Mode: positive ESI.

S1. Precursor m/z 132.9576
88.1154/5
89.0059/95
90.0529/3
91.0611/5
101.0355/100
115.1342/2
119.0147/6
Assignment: Reads as inorganic or metal-containing ion. A better scan would help confirm this. Elutes at 14.1 min.

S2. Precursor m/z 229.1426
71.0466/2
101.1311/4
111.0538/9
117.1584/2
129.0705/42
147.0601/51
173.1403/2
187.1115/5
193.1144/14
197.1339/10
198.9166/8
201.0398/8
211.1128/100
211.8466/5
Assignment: Ion formula probably C12H21O4+. A better scan would help confirm this. Some main peaks are unassigned, so the spectrum may be mixed. Elutes at 14.1 min.

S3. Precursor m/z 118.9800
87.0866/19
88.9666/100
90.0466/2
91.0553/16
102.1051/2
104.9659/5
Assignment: Reads as inorganic or metal-containing ion. A better scan would help confirm this. Elutes at 14.1 min.

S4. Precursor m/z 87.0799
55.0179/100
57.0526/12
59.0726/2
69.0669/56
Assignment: Ion formula probably C5H11O+. A better scan would help confirm this. Some main peaks are unassigned, so the spectrum may be mixed. Elutes at 14.1 min.

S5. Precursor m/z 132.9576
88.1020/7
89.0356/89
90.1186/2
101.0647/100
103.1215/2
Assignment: Reads as inorganic or metal-containing ion. A better scan would help confirm this. Elutes at 14.1 min.

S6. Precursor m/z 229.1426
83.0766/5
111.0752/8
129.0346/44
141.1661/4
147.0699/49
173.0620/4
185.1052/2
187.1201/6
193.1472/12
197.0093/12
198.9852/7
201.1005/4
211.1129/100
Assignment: The ion is C12H21O4+. A better scan would help confirm this. Some main peaks are unassigned, so the spectrum may be mixed. Elutes at 14.1 min.

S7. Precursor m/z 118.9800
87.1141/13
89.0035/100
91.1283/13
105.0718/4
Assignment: Reads as inorganic or metal-containing ion. A better scan would help confirm this. Elutes at 14.1 min.

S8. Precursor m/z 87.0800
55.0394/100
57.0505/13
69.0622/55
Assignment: Ion formula probably C5H11O+. A better scan would help confirm this. Some main peaks are unassigned, so the spectrum may be mixed. Elutes at 14.2 min.

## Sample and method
Sample origin: Homo sapiens
Acquired on: LTQ Orbitrap Velos (Thermo Scientific)
Material: maternal plasma
Data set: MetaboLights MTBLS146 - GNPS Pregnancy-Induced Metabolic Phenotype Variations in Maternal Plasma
